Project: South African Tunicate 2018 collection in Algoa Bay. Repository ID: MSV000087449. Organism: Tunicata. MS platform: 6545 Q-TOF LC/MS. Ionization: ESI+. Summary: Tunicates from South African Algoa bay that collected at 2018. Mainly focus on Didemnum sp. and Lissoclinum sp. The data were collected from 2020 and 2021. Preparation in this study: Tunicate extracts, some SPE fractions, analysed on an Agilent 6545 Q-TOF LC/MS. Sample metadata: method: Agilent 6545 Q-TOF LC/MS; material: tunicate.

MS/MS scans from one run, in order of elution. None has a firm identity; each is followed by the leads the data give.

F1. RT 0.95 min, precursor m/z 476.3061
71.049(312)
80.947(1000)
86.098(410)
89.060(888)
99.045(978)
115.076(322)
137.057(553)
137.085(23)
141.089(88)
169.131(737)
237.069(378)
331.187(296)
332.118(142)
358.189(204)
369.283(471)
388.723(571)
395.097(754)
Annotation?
Tentative composition C20H46NO11+. Some main peaks are unassigned, so the spectrum may be mixed.

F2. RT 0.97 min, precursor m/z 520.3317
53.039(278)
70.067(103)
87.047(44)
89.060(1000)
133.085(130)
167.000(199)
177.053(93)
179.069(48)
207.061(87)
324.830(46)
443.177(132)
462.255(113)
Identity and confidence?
[M+NH4]+ of C22H46O12, probably undecaethylene glycol, OCCOCCOCCOCCOCCOCCOCCOCCOCCOCCOCCO. (p = 0.87).
Peak formulas, by exact mass: 462.255 C18H40NO12+ (loss of C4H10); 133.085 C6H13O3+ (piece *CCOCCOCCO); 89.060 C4H9O2+ (piece *CCOCCO); 53.039 C4H5+
Possible structures for C22H46O12 [M+NH4]+ (probability): undecaethylene glycol, OCCOCCOCCOCCOCCOCCOCCOCCOCCOCCOCCO (0.87); CCOC(O)COCCOCCOCCOCCOCCOCCOCCOCCOCCO (0.04); not listed (0.09)

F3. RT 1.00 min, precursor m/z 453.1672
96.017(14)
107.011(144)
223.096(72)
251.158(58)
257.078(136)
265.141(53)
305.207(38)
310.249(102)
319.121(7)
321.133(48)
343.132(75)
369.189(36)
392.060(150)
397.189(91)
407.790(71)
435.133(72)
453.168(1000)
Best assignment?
Tentative composition C24H30KO6+. A better scan would help confirm this.

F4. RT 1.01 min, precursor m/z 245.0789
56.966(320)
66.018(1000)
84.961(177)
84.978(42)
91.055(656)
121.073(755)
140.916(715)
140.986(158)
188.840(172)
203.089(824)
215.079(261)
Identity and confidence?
Tentative composition C12H14NaO4+. A better scan would help confirm this. Some main peaks are unassigned, so the spectrum may be mixed.

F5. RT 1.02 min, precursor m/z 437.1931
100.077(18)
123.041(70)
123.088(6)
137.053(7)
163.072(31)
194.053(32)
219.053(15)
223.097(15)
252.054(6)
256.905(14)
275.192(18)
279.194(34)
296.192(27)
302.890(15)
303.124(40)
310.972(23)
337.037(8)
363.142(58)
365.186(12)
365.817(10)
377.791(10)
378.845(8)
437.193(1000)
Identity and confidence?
Tentative composition C24H30NaO6+. A better scan would help confirm this.

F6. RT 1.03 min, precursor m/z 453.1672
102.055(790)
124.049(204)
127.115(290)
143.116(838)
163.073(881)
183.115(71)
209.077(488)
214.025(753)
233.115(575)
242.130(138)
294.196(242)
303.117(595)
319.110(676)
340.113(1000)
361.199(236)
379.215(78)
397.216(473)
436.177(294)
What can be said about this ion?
Tentative composition C24H30KO6+. A better scan would help confirm this. Some main peaks are unassigned, so the spectrum may be mixed.

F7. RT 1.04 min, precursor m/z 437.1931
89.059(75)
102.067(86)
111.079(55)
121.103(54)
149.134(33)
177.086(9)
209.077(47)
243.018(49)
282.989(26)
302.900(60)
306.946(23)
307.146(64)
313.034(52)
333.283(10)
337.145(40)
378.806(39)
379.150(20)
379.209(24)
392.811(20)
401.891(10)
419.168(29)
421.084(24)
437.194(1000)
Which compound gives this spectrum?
Tentative composition C24H30NaO6+. A better scan would help confirm this.

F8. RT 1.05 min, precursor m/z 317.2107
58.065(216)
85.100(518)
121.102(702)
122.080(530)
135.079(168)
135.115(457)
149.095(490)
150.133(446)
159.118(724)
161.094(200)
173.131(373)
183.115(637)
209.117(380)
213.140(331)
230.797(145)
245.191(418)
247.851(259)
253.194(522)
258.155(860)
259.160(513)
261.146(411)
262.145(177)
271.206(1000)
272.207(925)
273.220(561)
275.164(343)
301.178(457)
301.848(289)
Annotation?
Mass differences fit C3H6 to 275.164, CO2 to 273.220, CH2O2 to 271.206, CH2O2 + H2O to 253.194. Fragments with one fitting formula: 159.118 C12H15+, 121.102 C9H13+, 85.100 C6H13+, 58.065 C3H8N+.

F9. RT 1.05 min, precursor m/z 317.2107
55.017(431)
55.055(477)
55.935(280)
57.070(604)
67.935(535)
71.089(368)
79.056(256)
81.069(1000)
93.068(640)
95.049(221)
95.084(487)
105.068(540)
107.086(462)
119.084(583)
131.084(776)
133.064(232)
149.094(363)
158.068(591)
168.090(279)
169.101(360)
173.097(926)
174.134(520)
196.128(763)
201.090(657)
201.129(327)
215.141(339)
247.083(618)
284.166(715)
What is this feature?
Tentative composition C20H29O3+.

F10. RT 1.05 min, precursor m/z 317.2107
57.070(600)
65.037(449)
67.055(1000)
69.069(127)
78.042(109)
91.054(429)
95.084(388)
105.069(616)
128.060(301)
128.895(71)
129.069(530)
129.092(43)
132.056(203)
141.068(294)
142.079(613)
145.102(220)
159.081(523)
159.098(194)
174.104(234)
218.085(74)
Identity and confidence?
C20H29O3+; most likely C20H28O3 as [M+H]+. No structure assigned. (p = 0.72).
Peak formulas, by exact mass: 174.104 C12H14O+•; 145.102 C11H13+; 129.069 C10H9+; 105.069 C8H9+; 91.054 C7H7+; 69.069 C5H9+; 67.055 C5H7+; 57.070 C4H9+
Possible structures (probability): PGI2, CCCCCC(O)C=CC1C(O)CC2OC(=CCCCC(=O)O)CC21 as [M+H-2H2O]+ (0.17); cespitularin F, C=C1CCC2CCC3=C(C(=O)C(C(C)=CC(O)C1)C3O)C2(C)C as [M+H]+ (0.08); 15-deoxy-PGJ2, CCCCCC=CC=C1C(=O)C=CC1CC=CCCCC(=O)O as [M+H]+ (0.07); not listed (0.68)

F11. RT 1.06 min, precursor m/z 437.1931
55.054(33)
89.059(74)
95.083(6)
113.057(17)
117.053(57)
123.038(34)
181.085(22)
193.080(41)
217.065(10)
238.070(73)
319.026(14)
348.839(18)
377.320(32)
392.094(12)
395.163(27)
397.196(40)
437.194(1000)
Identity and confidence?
Tentative composition C24H30NaO6+. A better scan would help confirm this.

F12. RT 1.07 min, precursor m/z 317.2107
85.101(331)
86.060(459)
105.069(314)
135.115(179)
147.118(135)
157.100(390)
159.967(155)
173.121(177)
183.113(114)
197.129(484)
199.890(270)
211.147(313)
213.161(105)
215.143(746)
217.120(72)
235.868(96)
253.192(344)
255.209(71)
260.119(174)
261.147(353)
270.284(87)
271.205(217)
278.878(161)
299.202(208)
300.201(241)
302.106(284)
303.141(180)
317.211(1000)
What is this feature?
Ion formula C20H29O3+; adduct and structure open.

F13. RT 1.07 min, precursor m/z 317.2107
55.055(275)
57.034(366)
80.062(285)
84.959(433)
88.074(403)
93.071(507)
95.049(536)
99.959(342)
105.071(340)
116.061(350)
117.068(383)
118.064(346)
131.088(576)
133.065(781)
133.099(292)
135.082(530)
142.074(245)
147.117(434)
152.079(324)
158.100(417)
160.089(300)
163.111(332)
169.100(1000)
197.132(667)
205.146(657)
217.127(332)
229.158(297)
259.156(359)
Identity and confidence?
Ion formula C20H29O3+; adduct and structure open.

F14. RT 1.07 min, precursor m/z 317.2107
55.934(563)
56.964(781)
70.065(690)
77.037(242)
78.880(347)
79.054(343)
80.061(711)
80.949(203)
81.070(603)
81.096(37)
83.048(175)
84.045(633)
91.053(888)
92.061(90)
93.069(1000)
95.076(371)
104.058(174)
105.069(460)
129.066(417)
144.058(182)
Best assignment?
Fragments with one fitting formula: 105.069 C8H9+, 91.053 C7H7+, 81.070 C6H9+, 79.054 C6H7+, 70.065 C4H8N+.

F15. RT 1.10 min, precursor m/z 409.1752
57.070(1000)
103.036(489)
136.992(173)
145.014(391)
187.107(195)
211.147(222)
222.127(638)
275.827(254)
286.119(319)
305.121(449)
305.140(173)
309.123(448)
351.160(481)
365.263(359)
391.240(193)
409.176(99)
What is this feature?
Tentative composition C23H25N2O5+. A better scan would help confirm this. (p = 0.72).
Peak formulas, by exact mass: 409.176 C23H25N2O5+ (precursor); 351.160 C22H23O4+ (loss of CH2N2O); 309.123 C18H17N2O3+; 305.140 C17H21O5+; 286.119 C17H18O4+•; 222.127 C16H16N+; 211.147 C16H19+; 187.107 C8H15N2O3+; 145.014 C5H5O5+; 57.070 C4H9+

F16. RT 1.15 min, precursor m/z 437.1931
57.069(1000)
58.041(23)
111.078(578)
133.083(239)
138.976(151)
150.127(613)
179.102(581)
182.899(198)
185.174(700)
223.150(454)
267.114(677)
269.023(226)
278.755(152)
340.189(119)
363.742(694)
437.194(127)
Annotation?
Tentative composition C24H30NaO6+. A better scan would help confirm this. Some main peaks are unassigned, so the spectrum may be mixed.

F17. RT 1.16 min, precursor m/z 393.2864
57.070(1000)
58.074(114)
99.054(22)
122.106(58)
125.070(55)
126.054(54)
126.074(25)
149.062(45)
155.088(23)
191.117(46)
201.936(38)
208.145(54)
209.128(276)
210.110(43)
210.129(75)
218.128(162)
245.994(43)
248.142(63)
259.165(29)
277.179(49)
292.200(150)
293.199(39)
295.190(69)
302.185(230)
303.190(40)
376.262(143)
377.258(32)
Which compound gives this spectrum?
[M+NH4]+ of C21H33N3O3; best candidate, uncertain: CC(C)(C)C(=O)Nc1cc(NC(=O)C(C)(C)C)cc(NC(=O)C(C)(C)C)c1. (p = 0.68).
Peak formulas, by exact mass: 292.200 C16H26N3O2+; 277.179 C17H25O3+; 218.128 C12H16N3O+; 209.128 C11H17N2O2+; 208.145 C11H18N3O+; 191.117 C11H15N2O+; 126.054 C6H8NO2+; 125.070 C6H9N2O+; 57.070 C4H9+
Possible structures for C21H33N3O3 [M+NH4]+ (probability): CC(C)(C)C(=O)Nc1cc(NC(=O)C(C)(C)C)cc(NC(=O)C(C)(C)C)c1 (0.68); CC(C)(C)C(=O)Nc1cccc(NC(=O)C(C)(C)C)c1NC(=O)C(C)(C)C (0.04); not listed (0.28)

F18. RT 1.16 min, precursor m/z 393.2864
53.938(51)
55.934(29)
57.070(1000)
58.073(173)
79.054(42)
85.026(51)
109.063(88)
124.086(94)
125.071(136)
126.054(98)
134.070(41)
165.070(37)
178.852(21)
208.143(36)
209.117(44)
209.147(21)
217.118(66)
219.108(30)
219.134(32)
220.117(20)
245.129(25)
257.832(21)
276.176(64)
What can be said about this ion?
Tentative composition C21H37N4O3+. This ion alone may not settle the call. (p = 0.65).
Peak formulas, by exact mass: 209.117 C12H17O3+; 134.070 C7H8N3+; 126.054 C6H8NO2+; 125.071 C6H9N2O+; 79.054 C6H7+; 57.070 C4H9+

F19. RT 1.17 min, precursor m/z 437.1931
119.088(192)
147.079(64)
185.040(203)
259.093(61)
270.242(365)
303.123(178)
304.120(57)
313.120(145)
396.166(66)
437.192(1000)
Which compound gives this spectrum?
Tentative composition C24H30NaO6+. A better scan would help confirm this.
